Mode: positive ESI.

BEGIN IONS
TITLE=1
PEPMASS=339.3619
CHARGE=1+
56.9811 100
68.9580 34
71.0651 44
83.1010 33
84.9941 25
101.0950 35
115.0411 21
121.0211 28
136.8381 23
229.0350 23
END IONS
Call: Unassigned. RT = 3530 s

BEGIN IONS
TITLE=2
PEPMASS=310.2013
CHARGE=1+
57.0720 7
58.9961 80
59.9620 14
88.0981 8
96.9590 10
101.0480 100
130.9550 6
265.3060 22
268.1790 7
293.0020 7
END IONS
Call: Tentative composition C17H28NO4+. RT = 3525 s

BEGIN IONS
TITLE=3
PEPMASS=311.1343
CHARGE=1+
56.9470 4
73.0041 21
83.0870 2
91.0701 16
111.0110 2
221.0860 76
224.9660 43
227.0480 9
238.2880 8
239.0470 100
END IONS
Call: Likely siloxane background ion. A better scan would help confirm this. Estimated probability 0.93. RT = 3528 s

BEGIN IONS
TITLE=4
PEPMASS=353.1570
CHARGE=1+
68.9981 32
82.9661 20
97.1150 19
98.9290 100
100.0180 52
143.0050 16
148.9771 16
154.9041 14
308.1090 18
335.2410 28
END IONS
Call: No annotation. RT = 3528 s

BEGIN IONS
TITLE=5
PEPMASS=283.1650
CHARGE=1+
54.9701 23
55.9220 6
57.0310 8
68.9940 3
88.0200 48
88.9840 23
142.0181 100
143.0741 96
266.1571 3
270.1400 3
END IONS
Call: Tentative composition C14H23N2O4+. A better scan would help confirm this. Much of the strong signal is not assigned to this ion. RT = 3525 s

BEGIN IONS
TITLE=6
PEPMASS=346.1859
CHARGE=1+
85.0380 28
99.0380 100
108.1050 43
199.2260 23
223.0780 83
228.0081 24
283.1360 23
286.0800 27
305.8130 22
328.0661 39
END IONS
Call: Unassigned. RT = 3528 s

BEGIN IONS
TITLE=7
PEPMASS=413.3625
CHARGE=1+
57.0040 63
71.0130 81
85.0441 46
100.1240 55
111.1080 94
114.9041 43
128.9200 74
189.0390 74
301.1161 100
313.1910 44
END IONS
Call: No confident match or formula. RT = 3525 s

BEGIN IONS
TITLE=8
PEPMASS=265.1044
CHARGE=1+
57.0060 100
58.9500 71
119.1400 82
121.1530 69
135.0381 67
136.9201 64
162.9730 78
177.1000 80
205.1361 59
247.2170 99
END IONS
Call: Tentative composition C12H18NaO5+. Another ion of the same compound would help confirm this. Much of the strong signal is not assigned to this ion. RT = 3530 s

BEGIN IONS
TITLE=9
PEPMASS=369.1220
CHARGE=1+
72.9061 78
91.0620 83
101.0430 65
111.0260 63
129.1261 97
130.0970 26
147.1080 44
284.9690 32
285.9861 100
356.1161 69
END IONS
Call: Unknown. RT = 3528 s

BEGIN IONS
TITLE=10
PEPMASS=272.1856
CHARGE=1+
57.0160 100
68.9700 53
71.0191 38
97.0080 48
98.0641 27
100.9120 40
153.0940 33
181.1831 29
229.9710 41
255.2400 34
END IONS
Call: Tentative composition C14H26NO4+. Much of the strong signal is not assigned to this ion. RT = 3530 s

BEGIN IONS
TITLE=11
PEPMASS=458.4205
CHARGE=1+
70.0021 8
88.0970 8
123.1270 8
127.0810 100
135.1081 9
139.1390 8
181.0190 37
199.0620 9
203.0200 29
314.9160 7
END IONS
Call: Tentative composition C27H56NO4+. Much of the strong signal is not assigned to this ion. RT = 3529 s

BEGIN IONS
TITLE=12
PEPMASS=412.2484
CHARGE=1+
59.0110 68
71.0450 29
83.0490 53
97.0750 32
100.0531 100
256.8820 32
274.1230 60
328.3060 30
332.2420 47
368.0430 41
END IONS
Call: Tentative composition C25H34NO4+. Much of the strong signal is not assigned to this ion. RT = 3527 s

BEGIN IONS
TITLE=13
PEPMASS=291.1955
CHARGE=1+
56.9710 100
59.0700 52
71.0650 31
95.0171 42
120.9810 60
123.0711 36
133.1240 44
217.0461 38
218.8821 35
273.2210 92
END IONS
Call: Tentative composition C18H27O3+. Much of the strong signal is not assigned to this ion. RT = 3527 s

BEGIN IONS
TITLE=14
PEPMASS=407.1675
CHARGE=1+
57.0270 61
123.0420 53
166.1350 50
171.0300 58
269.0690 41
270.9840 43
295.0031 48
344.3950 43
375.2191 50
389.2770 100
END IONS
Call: Tentative composition C19H28NaO8+. RT = 3528 s

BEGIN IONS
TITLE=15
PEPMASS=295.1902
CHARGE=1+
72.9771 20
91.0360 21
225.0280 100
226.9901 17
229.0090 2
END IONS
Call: Likely siloxane background ion. A better scan would help confirm this. Estimated probability 0.93. RT = 3525 s

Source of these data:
Species: Homo sapiens
MS platform: Orbitrap Eclipse
Material: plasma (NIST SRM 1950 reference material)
Method: MS/MS in quadrupole linear ion trap
Title: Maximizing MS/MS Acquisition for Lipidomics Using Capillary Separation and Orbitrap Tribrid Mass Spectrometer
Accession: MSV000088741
